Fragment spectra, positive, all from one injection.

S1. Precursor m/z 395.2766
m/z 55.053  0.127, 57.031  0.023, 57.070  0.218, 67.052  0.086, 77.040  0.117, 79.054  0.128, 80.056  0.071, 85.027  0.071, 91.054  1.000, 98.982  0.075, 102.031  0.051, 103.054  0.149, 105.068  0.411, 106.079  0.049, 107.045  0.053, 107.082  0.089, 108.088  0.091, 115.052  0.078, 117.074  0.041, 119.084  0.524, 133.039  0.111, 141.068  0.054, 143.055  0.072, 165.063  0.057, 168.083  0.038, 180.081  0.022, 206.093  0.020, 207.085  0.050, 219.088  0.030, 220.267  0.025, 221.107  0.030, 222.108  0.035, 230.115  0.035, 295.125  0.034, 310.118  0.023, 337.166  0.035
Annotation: C23H39O5+; most likely C23H38O5 as [M+H]+. No structure assigned. This scan alone may not settle the call. It comes off at 146 s.
Chance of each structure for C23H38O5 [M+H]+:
Gemeprost, CCCCC(C)(C)C(O)C=CC1C(O)CC(=O)C1CCCCC=CC(=O)OC, p=18%
something else, p=82%

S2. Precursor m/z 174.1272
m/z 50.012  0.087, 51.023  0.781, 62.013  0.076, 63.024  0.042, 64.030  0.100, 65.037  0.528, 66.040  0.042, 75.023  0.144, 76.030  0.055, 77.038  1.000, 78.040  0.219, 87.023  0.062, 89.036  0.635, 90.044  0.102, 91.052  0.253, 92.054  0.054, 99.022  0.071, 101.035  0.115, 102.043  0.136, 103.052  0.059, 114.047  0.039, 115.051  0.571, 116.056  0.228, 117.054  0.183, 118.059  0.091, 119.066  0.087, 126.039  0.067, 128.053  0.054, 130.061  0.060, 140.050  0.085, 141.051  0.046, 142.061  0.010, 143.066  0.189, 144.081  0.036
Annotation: Ion formula C12H16N+; adduct and structure open. This scan alone may not settle the call. Some main peaks are unassigned, so the spectrum may be mixed. It comes off at 148 s.

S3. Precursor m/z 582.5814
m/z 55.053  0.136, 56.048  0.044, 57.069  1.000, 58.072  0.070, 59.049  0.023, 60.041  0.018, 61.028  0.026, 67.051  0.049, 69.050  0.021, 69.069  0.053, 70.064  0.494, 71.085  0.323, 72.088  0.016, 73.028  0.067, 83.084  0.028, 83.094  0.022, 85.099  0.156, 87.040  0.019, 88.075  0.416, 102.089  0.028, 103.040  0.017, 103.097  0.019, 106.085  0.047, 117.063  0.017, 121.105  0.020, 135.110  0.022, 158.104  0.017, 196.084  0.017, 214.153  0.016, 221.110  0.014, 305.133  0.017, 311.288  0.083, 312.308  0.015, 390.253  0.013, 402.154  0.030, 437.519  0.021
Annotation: Formula candidates: C37H76NO3+ (72% of fragment height). The first would be C37H75NO3 as [M+H]+. By mass alone: 88.075 C4H10NO+, 70.064 C4H8N+, 57.069 C4H9+. Possible markers: 70.064 (proline immonium). It comes off at 153 s.

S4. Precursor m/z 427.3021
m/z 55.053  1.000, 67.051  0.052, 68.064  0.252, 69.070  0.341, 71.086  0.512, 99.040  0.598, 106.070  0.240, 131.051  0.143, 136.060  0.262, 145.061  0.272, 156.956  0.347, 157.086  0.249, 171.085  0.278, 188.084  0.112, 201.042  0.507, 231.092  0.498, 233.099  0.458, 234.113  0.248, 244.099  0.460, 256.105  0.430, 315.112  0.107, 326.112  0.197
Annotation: By mass alone: 71.086 C5H11+, 69.070 C5H9+, 55.053 C4H7+. It comes off at 157 s.

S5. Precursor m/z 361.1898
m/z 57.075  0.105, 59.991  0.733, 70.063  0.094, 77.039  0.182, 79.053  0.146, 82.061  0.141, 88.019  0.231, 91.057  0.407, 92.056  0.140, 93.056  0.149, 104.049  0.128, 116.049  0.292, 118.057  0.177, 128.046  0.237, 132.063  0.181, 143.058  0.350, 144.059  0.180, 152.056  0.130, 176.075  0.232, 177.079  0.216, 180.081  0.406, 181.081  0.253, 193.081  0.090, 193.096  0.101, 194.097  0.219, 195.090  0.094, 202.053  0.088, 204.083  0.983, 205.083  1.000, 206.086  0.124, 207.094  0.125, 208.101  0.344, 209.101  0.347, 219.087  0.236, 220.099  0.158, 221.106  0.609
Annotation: Best ion formula, uncertain: C21H26N2NaO2+. This ion alone may not settle the call. Some main peaks are unassigned, so the spectrum may be mixed. It comes off at 151 s.

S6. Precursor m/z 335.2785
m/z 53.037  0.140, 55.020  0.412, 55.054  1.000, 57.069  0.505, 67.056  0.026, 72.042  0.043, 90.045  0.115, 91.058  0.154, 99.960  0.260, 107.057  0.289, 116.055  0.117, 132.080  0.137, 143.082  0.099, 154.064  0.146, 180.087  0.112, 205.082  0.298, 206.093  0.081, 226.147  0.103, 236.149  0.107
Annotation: Ion formula C18H39O5+; adduct and structure open. This scan alone may not settle the call. Some main peaks are unassigned, so the spectrum may be mixed. It comes off at 143 s.

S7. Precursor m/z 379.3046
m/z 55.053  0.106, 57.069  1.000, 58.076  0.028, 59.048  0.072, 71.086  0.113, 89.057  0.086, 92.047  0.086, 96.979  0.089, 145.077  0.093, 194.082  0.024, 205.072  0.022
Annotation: C20H43O6+; most likely C20H42O6 as [M+H]+. No structure assigned. Likely class: Organooxygen compounds. It comes off at 141 s.
Chance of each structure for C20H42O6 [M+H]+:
2-[2-[2-[2-(2-decoxyethoxy)ethoxy]ethoxy]ethoxy]ethanol, CCCCCCCCCCOCCOCCOCCOCCOCCO, p=46%
CCCCCCC(C)CCOCCOCCOCCOCCOCCO, p=5%
CCCCC(CC)COCCOCCOCCOCCOCCOCC (in silico), p=3%
something else, p=46%

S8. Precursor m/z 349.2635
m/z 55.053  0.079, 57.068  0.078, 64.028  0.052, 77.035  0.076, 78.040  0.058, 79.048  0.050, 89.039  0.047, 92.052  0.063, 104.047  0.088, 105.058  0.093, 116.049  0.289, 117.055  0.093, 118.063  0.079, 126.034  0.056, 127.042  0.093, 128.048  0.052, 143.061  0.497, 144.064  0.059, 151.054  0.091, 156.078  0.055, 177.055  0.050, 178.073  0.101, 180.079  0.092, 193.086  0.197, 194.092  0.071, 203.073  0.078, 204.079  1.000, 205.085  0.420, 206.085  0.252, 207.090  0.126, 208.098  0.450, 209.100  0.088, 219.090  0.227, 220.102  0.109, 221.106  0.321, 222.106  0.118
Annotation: C24H33N2+; most likely C24H32N2 as [M+H]+. No structure assigned. It comes off at 145 s.

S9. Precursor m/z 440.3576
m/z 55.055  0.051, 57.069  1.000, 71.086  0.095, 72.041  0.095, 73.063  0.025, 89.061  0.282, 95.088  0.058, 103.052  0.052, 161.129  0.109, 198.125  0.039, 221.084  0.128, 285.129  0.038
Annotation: C22H50NO7+; most likely C22H46O7 as [M+NH4]+. No structure assigned. Likely class: Organooxygen compounds. It comes off at 141 s.
Chance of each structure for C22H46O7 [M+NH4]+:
CCCCCCCCCCOCCOCCOCCOCCOCCOCCO, p=50%
something else, p=50%

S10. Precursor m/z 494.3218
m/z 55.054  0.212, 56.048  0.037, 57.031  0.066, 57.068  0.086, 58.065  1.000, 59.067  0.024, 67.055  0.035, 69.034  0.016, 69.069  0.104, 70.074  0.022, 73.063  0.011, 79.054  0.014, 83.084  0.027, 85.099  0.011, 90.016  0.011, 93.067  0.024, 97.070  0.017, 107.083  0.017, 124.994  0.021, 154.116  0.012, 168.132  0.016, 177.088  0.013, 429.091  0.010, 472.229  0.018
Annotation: Tentatively the lipid LPE 19:1 (C24H48NO7P, [M+H]+). This scan alone may not settle the call. It comes off at 144 s.

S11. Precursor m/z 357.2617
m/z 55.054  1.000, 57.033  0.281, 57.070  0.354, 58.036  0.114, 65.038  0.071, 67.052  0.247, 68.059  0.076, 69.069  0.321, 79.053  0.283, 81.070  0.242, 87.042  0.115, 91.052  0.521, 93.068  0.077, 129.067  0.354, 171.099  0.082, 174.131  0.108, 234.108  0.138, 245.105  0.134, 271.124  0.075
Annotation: Best ion formula, uncertain: C20H37O5+. It comes off at 142 s.

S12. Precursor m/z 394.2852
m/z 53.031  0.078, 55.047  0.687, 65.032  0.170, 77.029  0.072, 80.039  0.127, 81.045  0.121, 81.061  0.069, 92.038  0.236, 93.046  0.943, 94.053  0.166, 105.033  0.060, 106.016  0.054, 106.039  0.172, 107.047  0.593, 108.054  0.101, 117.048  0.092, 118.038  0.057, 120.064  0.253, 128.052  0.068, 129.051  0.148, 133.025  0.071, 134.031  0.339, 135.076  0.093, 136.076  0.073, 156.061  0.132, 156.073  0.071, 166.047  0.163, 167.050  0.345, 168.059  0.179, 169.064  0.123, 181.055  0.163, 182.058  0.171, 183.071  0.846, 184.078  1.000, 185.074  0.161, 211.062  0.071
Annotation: By mass alone: 120.064 C4H10NO3+, 81.045 C4H5N2+. It comes off at 158 s.

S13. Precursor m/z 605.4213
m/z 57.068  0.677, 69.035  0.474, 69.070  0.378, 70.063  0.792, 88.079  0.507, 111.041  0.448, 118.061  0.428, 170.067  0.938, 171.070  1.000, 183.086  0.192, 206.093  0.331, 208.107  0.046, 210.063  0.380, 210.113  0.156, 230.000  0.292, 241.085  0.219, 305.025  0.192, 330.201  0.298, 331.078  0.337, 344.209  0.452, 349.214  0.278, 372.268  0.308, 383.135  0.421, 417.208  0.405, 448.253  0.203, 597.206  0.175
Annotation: Ion formula C30H62NaO10+; adduct and structure open. This ion alone may not settle the call. Some main peaks are unassigned, so the spectrum may be mixed. It comes off at 152 s.

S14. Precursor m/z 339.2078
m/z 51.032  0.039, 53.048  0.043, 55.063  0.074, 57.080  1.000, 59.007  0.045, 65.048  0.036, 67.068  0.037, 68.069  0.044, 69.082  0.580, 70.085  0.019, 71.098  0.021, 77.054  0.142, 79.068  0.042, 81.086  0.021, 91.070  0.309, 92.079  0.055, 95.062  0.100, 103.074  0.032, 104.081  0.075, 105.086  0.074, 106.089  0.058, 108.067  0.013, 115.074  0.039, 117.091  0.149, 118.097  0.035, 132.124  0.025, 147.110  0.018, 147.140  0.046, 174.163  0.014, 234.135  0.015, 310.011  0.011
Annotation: Best ion formula, uncertain: C21H27N2O2+. This scan alone may not settle the call. Some main peaks are unassigned, so the spectrum may be mixed. It comes off at 150 s.

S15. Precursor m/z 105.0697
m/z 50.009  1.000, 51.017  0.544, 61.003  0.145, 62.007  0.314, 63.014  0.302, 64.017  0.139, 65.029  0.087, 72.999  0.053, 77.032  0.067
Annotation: Ion formula C8H9+; adduct and structure open. Some main peaks are unassigned, so the spectrum may be mixed. It comes off at 158 s.

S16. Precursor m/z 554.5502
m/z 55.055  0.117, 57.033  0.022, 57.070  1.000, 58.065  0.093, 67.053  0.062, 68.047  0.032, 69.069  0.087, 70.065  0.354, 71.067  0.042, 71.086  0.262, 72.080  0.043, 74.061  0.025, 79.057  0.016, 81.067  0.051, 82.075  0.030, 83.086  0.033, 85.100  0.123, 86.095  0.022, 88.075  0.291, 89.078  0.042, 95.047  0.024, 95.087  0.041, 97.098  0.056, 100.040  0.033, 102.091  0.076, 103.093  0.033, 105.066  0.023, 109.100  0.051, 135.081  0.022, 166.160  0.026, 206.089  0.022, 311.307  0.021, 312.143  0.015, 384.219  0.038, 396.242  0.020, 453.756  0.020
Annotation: Best ion formula, uncertain: C35H72NO3+. It comes off at 144 s.

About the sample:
Organism or sample type: Antarctic bacteria
Mass spectrometer: Agilent QTOF
Preparation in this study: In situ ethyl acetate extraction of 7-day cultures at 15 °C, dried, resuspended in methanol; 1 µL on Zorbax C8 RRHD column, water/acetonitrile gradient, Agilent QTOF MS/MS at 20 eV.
Run details: medium: ES
Title: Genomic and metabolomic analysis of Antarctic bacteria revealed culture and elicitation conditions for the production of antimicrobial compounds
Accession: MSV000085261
